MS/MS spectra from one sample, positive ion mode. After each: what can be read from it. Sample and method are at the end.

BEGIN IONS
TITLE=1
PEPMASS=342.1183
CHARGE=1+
189.0913 217 C12H13O2+
191.1070 222 C12H15O2+
215.1066 212 C14H15O2+
232.0977 286 C13H14NO3+
234.1131 216 C13H16NO3+
243.1022 242
250.1077 316 C13H16NO4+ (loss of C2H4O4)
260.0955 226
261.1120 337
278.1037 516
279.0869 260 C14H15O6+ (loss of CH5NO2)
289.1080 373
296.1143 456
306.0978 392 C15H16NO6+ (loss of 2 H2O)
306.1357 268
307.0818 292 C15H15O7+ (loss of H2O + NH3)
307.1191 723
324.1089 999 C15H18NO7+ (loss of H2O)
324.1452 407
325.0921 347 C15H17O8+ (loss of NH3)
325.1306 713
342.1194 501 C15H20NO8+ (precursor)
END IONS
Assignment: C15H20NO8+; most likely C15H19NO8 as [M+H]+. No structure assigned. Estimated probability 0.76. Observed at 3.2 min.

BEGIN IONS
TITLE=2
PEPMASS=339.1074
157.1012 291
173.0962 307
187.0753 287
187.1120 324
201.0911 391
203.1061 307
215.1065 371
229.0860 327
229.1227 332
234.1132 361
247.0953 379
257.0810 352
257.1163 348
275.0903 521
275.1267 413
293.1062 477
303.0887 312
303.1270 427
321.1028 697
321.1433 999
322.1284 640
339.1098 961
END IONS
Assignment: Tentative composition C16H19O8+. May be an in-source fragment. Observed at 3.3 min.

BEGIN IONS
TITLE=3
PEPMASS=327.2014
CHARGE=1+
87.0442 27
89.0598 999 C4H9O2+
107.0703 25
133.0860 548 C6H13O3+
173.0962 22
175.0757 17
177.1122 107 C8H17O4+
189.0913 22
203.0697 15
217.0864 27
235.0954 23
245.0802 20
245.1167 16
263.0904 32
264.1230 20
281.1033 22
283.1761 17
291.0869 20
309.0961 28
309.1450 31
310.1302 28
327.2001 128 C14H31O8+ (precursor)
END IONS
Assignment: [M+H]+ of C14H30O8; probably heptaethylene glycol, OCCOCCOCCOCCOCCOCCOCCO or a near isomer. Estimated probability 0.70. Observed at 3.3 min.
Structure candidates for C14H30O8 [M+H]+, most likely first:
- 0.14 heptaethylene glycol, OCCOCCOCCOCCOCCOCCOCCO
- 0.86 not listed

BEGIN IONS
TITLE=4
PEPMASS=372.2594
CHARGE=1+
89.0598 999 C4H9O2+
133.0860 884 C6H13O3+
177.1123 258 C8H17O4+
217.0865 83
227.1070 82
231.1010 93
245.1174 104
263.0905 89
273.1126 155
291.0870 128
291.1229 224
301.1082 100
309.0972 159
309.1336 97
319.0819 114
319.1180 250
327.2019 722 C14H31O8+ (loss of C2H7N)
337.0920 183
337.1290 334
354.1128 89
355.1004 140
355.1394 179
END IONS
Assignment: C16H38NO8+; most likely C16H34O8 as [M+NH4]+. No structure assigned. A better scan would help confirm this. Estimated probability 0.84. Observed at 3.3 min.

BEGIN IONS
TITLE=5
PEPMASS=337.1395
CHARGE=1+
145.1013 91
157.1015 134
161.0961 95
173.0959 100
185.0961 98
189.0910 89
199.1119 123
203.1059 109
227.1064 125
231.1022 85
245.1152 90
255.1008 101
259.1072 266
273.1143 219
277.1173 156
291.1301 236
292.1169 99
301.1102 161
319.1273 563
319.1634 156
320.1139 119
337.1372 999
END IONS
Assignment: Mass differences fit NH3 to 320.1139, C2H4O2 to 277.1173. By mass alone: 173.0959 C12H13O+, 157.1015 C12H13+, 145.1013 C11H13+. Observed at 3.4 min.

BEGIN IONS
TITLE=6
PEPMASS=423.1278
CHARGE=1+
227.1068 121 C15H15O2+
239.1070 122 C16H15O2+
241.1227 112 C16H17O2+
255.1032 112
269.1178 113 C17H17O3+
271.0968 130 C16H15O4+
281.1176 115 C18H17O3+
295.0973 125 C18H15O4+
297.1127 129 C18H17O4+
313.1104 168
315.1263 117
331.1191 146
341.1022 156 C19H17O6+ (loss of CH6O4)
341.1387 179
359.1116 318
369.0979 135 C20H17O7+ (loss of 3 H2O)
377.1250 214
387.1068 253 C20H19O8+ (loss of 2 H2O)
387.1517 137
405.1147 434
405.1733 309
423.1295 999 C20H23O10+ (precursor)
END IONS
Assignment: Tentative composition C20H23O10+. A better scan would help confirm this. Estimated probability 0.72. Observed at 3.4 min.

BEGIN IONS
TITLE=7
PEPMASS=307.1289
124.0757 87 C7H10NO+
145.1014 63 C11H13+
157.1015 59 C12H13+
159.0809 54 C11H11O+
173.0962 96 C12H13O+
187.1119 56 C13H15O+
189.1028 50 C11H13N2O+
201.0901 90
215.1055 111
216.1022 45 C13H14NO2+ (loss of C2H5NO3)
233.1276 49
243.0998 102
243.1389 45
244.0964 51 C14H14NO3+ (loss of CH5NO2)
245.1299 124
261.1224 214
263.1393 52 C14H19N2O3+ (loss of CO2)
289.0787 54
289.1173 283
289.1538 131
290.1029 51 C15H16NO5+ (loss of NH3)
307.1288 999 C15H19N2O5+ (precursor)
END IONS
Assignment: Tentative composition C15H19N2O5+. Estimated probability 0.84. Observed at 3.4 min.
Structure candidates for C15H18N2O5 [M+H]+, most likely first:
- 0.29 COc1ccc(CCN2C(=O)NC(CCC(=O)O)C2=O)cc1
- 0.71 not listed

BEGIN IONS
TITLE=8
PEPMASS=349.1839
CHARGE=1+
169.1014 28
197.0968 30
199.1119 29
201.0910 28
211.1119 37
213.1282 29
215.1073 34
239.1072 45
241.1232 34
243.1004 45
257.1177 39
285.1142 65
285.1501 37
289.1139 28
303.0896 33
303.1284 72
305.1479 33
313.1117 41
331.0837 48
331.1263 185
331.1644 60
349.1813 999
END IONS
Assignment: By mass alone: 169.1014 C13H13+. Observed at 3.4 min.

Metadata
Source given for the study: environmental samples
Instrument: Q Exactive
Sample: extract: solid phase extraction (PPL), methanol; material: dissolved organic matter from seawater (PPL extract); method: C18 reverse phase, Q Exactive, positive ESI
Data set: Lab ETNP 2017 and 2018
